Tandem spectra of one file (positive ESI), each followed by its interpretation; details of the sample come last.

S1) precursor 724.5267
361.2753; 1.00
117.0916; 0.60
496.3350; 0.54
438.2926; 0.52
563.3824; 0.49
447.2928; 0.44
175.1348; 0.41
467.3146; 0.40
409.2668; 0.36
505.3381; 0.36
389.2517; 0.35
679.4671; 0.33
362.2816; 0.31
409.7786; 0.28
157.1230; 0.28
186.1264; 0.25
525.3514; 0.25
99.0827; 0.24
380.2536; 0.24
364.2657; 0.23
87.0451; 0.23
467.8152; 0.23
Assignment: Mass differences fit C2H7N to 679.4671. Small ions: 87.0451 C4H7O2+. Tentative formulas, best first: C41H75NO7P+, score 0.28. tR 9.9 min.

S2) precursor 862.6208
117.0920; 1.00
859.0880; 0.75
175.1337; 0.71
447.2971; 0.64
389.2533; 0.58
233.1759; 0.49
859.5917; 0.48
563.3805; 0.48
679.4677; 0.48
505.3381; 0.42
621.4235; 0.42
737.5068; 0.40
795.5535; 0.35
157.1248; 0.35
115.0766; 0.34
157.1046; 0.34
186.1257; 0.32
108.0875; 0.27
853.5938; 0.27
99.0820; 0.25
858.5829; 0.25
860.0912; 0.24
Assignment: Small ions: 99.0820 C6H11O+. tR 10.3 min.

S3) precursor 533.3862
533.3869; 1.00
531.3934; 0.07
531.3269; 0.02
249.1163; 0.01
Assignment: Best ion formula, uncertain: C30H54NaO6+. This ion alone may not settle the call. tR 9.5 min.

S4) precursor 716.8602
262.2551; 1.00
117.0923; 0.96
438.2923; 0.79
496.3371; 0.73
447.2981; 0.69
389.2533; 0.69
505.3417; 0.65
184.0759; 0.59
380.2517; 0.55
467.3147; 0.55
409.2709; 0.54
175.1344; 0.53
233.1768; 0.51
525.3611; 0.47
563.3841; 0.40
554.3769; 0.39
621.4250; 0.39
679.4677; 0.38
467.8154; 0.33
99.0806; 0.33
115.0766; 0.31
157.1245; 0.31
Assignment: Unassigned. tR 9.5 min.

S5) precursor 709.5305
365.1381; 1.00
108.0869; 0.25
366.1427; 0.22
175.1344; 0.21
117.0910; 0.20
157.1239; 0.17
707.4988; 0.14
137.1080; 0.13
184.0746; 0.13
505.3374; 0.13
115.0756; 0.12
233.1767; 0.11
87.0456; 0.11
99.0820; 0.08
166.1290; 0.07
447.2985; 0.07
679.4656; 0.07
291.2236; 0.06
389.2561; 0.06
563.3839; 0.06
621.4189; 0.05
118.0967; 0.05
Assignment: Small ions: 157.1239 C9H17O2+, 137.1080 C8H13N2+, 99.0820 C6H11O+, 87.0456 C4H7O2+. tR 9.7 min.

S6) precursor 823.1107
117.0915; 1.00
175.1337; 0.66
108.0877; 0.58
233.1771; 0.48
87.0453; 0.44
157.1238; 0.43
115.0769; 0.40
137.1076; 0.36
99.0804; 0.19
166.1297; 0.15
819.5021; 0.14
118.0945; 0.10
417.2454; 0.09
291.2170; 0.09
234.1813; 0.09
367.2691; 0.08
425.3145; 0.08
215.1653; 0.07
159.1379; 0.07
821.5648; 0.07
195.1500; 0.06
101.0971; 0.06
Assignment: Small ions: 157.1238 C9H17O2+, 115.0769 C6H11O2+, 87.0453 C4H7O2+. tR 10.1 min.

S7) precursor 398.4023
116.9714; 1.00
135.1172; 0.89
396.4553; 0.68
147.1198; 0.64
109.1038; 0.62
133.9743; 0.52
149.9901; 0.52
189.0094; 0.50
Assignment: Best ion formula, uncertain: C25H52NO2+. This scan alone may not settle the call. Much of the strong signal is not assigned to this ion. tR 10.2 min.

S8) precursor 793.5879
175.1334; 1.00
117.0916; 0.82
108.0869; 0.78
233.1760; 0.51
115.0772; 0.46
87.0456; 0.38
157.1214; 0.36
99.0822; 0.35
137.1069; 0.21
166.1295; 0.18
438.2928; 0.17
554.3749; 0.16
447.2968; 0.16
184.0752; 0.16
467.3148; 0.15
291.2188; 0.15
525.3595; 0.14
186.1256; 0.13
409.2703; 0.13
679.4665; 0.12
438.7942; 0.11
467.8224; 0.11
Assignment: Small ions: 115.0772 C6H11O2+, 99.0822 C6H11O+, 87.0456 C4H7O2+. tR 9.9 min.

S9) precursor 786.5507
786.5493; 1.00 = C44H78NNaO7P+ precursor
184.0750; 0.38
447.2968; 0.06
505.3382; 0.05
389.2545; 0.04
679.4648; 0.04
621.4271; 0.04
563.3834; 0.04
175.1334; 0.04 = C9H19O3+
186.1256; 0.04
117.0926; 0.03 = C6H13O2+
157.1053; 0.03
233.1773; 0.03
737.5126; 0.03
244.1685; 0.02
185.0771; 0.02
331.2135; 0.02
115.0759; 0.02 = C6H11O2+
313.2049; 0.02
564.3853; 0.02
448.3014; 0.02
738.5072; 0.02
Assignment: Best ion formula, uncertain: C44H78NNaO7P+. This ion alone may not settle the call. tR 9.6 min.

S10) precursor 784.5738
184.0747; 1.00
117.0925; 0.15 = C6H13O2+
447.2992; 0.14 = C27H44O3P+
505.3394; 0.13
175.1345; 0.11 = C9H19O3+
563.3842; 0.11
389.2552; 0.10
621.4261; 0.10
679.4701; 0.10
186.1253; 0.09
737.5113; 0.07
157.1228; 0.06 = C9H17O2+
233.1777; 0.06
564.3861; 0.05
185.0777; 0.04
157.1052; 0.04 = C9H17S+
115.0773; 0.04
215.1465; 0.04
331.2123; 0.04
99.0810; 0.03
622.4261; 0.03
87.0452; 0.03
Assignment: [M]+ of C44H83NO6PS; a weak lead is arachidonoyl monothiophosphatidylcholine, CCCCCC=CCC=CCC=CCC=CCCCC(=O)SC(COCCCCCCCCCCCCCCCC)COP(=O)(O)OCC[N+](C)(C)C or something close to it. This scan alone may not settle the call. tR 9.6 min.
Structure candidates for C44H83NO6PS [M]+, most likely first: arachidonoyl monothiophosphatidylcholine, CCCCCC=CCC=CCC=CCC=CCCCC(=O)SC(COCCCCCCCCCCCCCCCC)COP(=O)(O)OCC[N+](C)(C)C (0.33); not listed (0.67)

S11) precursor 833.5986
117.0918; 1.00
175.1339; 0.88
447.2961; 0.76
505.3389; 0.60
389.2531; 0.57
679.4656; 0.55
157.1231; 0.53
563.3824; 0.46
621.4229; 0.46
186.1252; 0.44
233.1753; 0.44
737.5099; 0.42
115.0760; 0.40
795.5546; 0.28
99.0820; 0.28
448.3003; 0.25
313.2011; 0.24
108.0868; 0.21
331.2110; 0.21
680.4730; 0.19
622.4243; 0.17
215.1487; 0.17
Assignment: Small ions: 99.0820 C6H11O+. tR 10.1 min.

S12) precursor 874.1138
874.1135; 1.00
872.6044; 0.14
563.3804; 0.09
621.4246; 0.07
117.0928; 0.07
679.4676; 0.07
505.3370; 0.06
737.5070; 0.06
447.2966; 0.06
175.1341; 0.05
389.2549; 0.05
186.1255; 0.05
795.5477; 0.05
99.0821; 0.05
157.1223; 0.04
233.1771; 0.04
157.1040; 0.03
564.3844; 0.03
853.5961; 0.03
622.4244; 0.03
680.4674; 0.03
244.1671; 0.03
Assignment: Small ions: 99.0821 C6H11O+. tR 10.2 min.

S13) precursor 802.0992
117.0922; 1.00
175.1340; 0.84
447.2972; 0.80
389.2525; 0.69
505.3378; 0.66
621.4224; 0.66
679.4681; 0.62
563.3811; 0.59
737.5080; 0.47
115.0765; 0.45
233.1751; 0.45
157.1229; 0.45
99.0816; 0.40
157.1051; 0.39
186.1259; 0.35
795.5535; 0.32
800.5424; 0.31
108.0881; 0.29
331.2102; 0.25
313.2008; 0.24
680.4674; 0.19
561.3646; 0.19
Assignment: Not annotated. tR 9.9 min.

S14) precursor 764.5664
184.0742; 1.00
117.0921; 0.33 = C6H13O2+
108.0875; 0.31
175.1346; 0.29 = C9H19O3+
115.0765; 0.21 = C6H11O2+
157.1239; 0.19 = C9H17O2+
99.0822; 0.18 = C6H11O+
87.0451; 0.17 = C4H7O2+
233.1738; 0.17 = C12H25O4+
185.0784; 0.16
137.1079; 0.08
761.5917; 0.07
79.0661; 0.07
101.0621; 0.07
625.5231; 0.06
337.1057; 0.06
762.5987; 0.06
367.2697; 0.05
146.9837; 0.04 = C4H4O4P+
166.1266; 0.04
761.5265; 0.04
626.5276; 0.04
Assignment: Best ion formula, uncertain: C44H79NO7P+. tR 9.7 min.

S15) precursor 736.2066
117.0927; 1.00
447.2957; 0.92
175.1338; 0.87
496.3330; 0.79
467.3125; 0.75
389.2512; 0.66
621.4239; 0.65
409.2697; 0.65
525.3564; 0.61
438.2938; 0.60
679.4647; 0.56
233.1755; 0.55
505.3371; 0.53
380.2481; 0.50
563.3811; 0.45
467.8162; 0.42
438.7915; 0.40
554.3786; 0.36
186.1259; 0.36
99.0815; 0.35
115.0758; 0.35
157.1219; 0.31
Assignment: Small ions: 117.0927 C6H13O2+. tR 10.1 min.

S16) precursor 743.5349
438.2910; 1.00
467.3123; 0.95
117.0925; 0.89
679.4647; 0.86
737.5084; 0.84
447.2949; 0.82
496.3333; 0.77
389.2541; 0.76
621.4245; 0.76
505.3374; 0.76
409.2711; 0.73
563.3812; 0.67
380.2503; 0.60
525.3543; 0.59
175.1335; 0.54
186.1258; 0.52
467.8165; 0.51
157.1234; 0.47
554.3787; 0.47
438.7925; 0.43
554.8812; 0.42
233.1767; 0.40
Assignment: Small ions: 117.0925 C6H13O2+. tR 10.2 min.

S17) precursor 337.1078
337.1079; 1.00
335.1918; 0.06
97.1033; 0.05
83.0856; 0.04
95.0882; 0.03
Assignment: Best ion formula, uncertain: C18H18NaO5+. This scan alone may not settle the call. tR 9.7 min.

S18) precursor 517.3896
233.1166; 1.00
517.3882; 0.33 = C30H54NaO5+ precursor
235.1331; 0.16 = C14H19O3+
234.1200; 0.13
515.3561; 0.04
Assignment: C30H54NaO5+; most likely C30H54O5 as [M+Na]+. No structure assigned. This ion alone may not settle the call. tR 9.7 min.

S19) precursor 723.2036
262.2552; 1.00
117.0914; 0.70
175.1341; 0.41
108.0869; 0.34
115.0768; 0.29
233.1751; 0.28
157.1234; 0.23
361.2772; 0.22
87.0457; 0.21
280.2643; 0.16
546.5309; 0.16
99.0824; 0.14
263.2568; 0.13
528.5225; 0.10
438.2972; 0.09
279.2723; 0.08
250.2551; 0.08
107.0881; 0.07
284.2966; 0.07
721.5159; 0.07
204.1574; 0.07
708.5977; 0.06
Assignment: Small ions: 115.0768 C6H11O2+, 87.0457 C4H7O2+. tR 10.2 min.

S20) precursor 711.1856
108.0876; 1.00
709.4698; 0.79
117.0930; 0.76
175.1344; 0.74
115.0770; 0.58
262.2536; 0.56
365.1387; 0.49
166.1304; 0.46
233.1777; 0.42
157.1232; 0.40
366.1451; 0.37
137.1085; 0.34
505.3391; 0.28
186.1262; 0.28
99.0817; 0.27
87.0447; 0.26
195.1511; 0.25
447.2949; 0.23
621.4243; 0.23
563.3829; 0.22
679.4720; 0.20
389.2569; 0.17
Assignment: Small ions: 137.1085 C8H13N2+, 115.0770 C6H11O2+, 87.0447 C4H7O2+. tR 9.5 min.

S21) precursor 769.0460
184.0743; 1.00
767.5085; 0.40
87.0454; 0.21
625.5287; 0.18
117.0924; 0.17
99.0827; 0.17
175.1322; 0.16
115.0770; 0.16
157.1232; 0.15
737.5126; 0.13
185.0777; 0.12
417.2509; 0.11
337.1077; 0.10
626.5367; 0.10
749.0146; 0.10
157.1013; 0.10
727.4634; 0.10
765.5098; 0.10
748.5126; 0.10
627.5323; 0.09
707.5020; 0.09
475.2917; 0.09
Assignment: Small ions: 115.0770 C6H11O2+, 87.0454 C4H7O2+. tR 9.8 min.

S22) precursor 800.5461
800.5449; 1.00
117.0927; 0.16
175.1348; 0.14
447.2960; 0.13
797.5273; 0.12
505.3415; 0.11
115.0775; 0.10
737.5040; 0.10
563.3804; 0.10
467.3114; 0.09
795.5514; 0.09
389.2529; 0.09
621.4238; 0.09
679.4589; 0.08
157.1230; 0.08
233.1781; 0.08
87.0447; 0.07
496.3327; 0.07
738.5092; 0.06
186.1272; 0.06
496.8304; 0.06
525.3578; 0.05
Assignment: Small ions: 117.0927 C6H13O2+, 87.0447 C4H7O2+. tR 9.9 min.

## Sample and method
Source: Homo sapiens
Instrument: maXis
Preparation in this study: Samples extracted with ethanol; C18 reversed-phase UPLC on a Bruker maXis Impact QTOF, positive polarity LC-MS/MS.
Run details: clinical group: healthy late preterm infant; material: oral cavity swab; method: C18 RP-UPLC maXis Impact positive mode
